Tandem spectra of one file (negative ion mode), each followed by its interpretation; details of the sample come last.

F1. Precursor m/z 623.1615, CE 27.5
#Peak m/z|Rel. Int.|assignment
59.0137|0.282|C2H3O2-
71.0137|0.107|C3H3O2-
85.0294|0.022|C4H5O2-
89.0243|0.103|C3H5O3-
101.0242|0.074|C4H5O3-
113.0242|0.043|C5H5O3-
119.0346|0.029|C4H7O4-
127.0763|0.065|C7H11O2-
171.0661|0.084|C8H11O4-
298.0463|0.025|
299.0550|0.031|C16H11O6-
308.0323|0.231|
323.0558|0.412|C18H11O6-
341.0663|0.052|C18H13O7-
353.0661|0.025|C19H13O7-
371.0768|0.028|C19H15O8-
443.0978|0.134|C22H19O10-
623.1614|1.000|C28H31O16- precursor
Interpretation: Tentatively COc1cc(-c2cc(=O)c3c(O)cc(O)c(C4OC(CO)C(O)C(O)C4OC4OC(CO)C(O)C(O)C4O)c3o2)ccc1O or a related isomer (C28H32O16, [M-H]-). Estimated probability 0.52.

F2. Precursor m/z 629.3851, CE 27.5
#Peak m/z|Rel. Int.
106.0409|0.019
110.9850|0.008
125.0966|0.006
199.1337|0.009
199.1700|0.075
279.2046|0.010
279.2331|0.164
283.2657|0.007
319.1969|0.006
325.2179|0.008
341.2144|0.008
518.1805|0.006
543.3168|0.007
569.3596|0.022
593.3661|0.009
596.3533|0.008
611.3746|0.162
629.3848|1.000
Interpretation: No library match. Formula: undetermined. Mass differences fit H2O to 611.3746. Small ions: 106.0409 C5H4N3-.

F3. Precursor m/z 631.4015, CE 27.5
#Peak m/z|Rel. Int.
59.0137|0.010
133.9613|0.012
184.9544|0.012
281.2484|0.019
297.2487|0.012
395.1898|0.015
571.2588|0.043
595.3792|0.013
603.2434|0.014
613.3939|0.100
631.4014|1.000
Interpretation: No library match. Formula: undetermined. Mass differences fit H2O to 613.3939. Small ions: 59.0137 C2H3O2-.

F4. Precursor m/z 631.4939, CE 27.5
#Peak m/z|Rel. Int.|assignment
199.1703|0.069|C12H23O2-
225.1861|0.022|
227.2016|0.040|C14H27O2-
253.2172|0.050|C16H29O2-
277.2171|1.000|C18H29O2-
281.2484|0.180|C18H33O2-
Interpretation: Ion formula probably C39H67O6-.

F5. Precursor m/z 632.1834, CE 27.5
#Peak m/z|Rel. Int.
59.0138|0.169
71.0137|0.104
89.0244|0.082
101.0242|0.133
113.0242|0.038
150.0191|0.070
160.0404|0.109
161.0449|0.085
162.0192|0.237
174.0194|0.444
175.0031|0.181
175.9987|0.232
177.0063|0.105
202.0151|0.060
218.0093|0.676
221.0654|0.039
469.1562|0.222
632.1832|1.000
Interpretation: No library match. Tentative formulas, best first: C26H34NO17-, score 0.88. If right, neutral C26H35NO17, [M-H]-. Under C26H34NO17-: peaks explained: 469.1562 C18H29O14-, 161.0449 C6H9O5-, 160.0404 C9H6NO2-, 150.0191 C7H4NO3-, 113.0242 C5H5O3-, 101.0242 C4H5O3-, 89.0244 C3H5O3-, 71.0137 C3H3O2-, 59.0138 C2H3O2-.

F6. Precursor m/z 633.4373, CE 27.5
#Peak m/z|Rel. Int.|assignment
59.0138|1.000|C2H3O2-
71.0137|0.030|
348.4146|0.021|
361.7525|0.026|
633.4390|0.026|C37H61O8- precursor
Interpretation: Ion formula probably C37H61O8-. Estimated probability 0.81.

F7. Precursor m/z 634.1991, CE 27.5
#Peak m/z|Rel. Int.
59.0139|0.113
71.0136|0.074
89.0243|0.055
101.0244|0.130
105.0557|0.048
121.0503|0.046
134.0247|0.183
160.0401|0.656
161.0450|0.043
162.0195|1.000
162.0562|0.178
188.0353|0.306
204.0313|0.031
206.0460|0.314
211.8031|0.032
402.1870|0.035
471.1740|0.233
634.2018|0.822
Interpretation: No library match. Tentative formulas, best first: C26H36NO17-, score 0.80; C37H33NO7P-, score 0.09. Under C26H36NO17-: fragment formulas: 471.1740 C18H31O14-, 206.0460 C10H8NO4-, 188.0353 C10H6NO3-, 162.0562 C9H8NO2-, 160.0401 C9H6NO2-, 134.0247 C7H4NO2-, 121.0503 C4H9O4-, 105.0557 C4H9O3-, 101.0244 C4H5O3-, 89.0243 C3H5O3-, 71.0136 C3H3O2-, 59.0139 C2H3O2-.

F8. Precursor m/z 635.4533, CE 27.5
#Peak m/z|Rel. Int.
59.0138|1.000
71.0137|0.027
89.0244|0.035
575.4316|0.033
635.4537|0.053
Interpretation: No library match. Tentative formulas, best first: C37H63O8-, score 0.80. If right, neutral C37H64O8, [M-H]-. Small ions: 59.0138 C2H3O2-.

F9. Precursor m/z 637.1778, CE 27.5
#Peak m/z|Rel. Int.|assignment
271.0246|0.024|
299.0196|0.141|
313.0355|0.055|C16H9O7-
314.0434|0.318|C16H10O7-•
329.0667|1.000|C17H13O7-
637.1774|0.226|C29H33O16- precursor
Interpretation: [M-H]- of C29H34O16; probably Ombuoside, COc1cc(O)c2c(=O)c(OC3OC(COC4OC(C)C(O)C(O)C4O)C(O)C(O)C3O)c(-c3ccc(OC)c(O)c3)oc2c1 or a near isomer. Likely class: Flavonoids. Estimated probability 0.71.

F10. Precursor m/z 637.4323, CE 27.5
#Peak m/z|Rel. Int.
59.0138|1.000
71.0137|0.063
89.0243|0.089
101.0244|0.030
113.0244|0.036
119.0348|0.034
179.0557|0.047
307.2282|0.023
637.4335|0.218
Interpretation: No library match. Tentative formulas, best first: C36H61O9-, score 0.89. Under C36H61O9-: fragment formulas: 179.0557 C6H11O6-, 89.0243 C3H5O3-, 71.0137 C3H3O2-, 59.0138 C2H3O2-.

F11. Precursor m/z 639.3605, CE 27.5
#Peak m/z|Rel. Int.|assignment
59.0139|0.201|C2H3O2-
71.0138|0.240|C3H3O2-
83.0138|0.027|
87.0087|0.235|C3H3O3-
89.0242|0.241|C3H5O3-
101.0241|0.157|C4H5O3-
113.0245|0.186|C5H5O3-
119.0349|0.081|C4H7O4-
167.0120|0.023|
179.0565|0.035|
255.2330|0.829|C16H31O2-
269.2488|0.407|C17H33O2-
281.2490|0.128|C18H33O2-
297.2437|0.038|
323.0987|0.192|C12H19O10-
341.1077|0.263|C12H21O11-
449.2680|0.092|
579.3391|1.000|C28H51O12- (loss of C2H4O2)
Interpretation: Likely formula C28H52O12 ([M+CH3COO]-, ion C30H55O14-). Estimated probability 0.79.
Ranked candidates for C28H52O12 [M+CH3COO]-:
  alpha,alpha'-Trehalose 6-palmitate, CCCCCCCCCCCCCCCC(=O)OCC1OC(OC2OC(CO)C(O)C(O)C2O)C(O)C(O)C1O (0.06)
  CCCCCCCCCCCCCCCC(=O)OC1C(CO)OC(OC2(CO)OC(CO)C(O)C2O)C(O)C1O (0.05)
  other (0.89)

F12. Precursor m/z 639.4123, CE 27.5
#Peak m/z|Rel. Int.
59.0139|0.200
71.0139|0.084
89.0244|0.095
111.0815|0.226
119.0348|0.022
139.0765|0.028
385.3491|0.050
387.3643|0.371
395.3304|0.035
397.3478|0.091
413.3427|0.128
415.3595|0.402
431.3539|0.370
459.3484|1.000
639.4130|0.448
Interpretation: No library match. Tentative formulas, best first: C35H59O10-, score 0.48. Mass differences fit C6H12O6 to 459.3484. Small ions: 111.0815 C7H11O-, 89.0244 C3H5O3-, 71.0139 C3H3O2-, 59.0139 C2H3O2-.

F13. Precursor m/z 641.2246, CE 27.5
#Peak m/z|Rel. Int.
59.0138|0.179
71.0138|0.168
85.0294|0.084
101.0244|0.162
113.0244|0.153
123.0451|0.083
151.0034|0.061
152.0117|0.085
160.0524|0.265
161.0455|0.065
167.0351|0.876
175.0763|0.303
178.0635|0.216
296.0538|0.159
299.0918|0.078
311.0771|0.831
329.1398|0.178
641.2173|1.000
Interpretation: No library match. Tentative formulas, best first: C33H37O13-, score 0.41. Small ions: 123.0451 C7H7O2-, 113.0244 C5H5O3-, 101.0244 C4H5O3-, 85.0294 C4H5O2-, 71.0138 C3H3O2-, 59.0138 C2H3O2-.

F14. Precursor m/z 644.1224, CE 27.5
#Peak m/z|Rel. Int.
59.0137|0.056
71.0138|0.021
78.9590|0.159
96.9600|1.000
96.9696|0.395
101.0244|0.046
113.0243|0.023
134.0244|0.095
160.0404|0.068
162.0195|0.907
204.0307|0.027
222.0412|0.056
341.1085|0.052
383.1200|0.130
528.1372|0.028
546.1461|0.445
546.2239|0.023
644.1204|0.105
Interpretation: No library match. Formula: undetermined. Mass differences fit H3PO4 to 546.1461. Small ions: 59.0137 C2H3O2-.

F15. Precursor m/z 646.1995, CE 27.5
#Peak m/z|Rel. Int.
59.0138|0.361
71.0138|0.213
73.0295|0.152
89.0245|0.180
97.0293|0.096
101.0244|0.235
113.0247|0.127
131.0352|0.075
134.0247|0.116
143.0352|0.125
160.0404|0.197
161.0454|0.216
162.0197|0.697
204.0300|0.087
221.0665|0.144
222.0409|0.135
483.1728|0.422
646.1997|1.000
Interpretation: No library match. Tentative formulas, best first: C27H36NO17-, score 0.80. Under C27H36NO17-: peaks explained: 483.1728 C19H31O14-, 222.0409 C10H8NO5-, 221.0665 C8H13O7-, 204.0300 C10H6NO4-, 161.0454 C6H9O5-, 160.0404 C9H6NO2-, 143.0352 C6H7O4-, 134.0247 C7H4NO2-, 131.0352 C5H7O4-, 113.0247 C5H5O3-, 101.0244 C4H5O3-, 97.0293 C5H5O2-, 89.0245 C3H5O3-, 73.0295 C3H5O2-, 71.0138 C3H3O2-, 59.0138 C2H3O2-.

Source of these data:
Source given for the study: Oryza sativa
MS platform: Q Exactive
Title: Reference metabolome of Oryza sativa, several tissues, redundant spectra removed
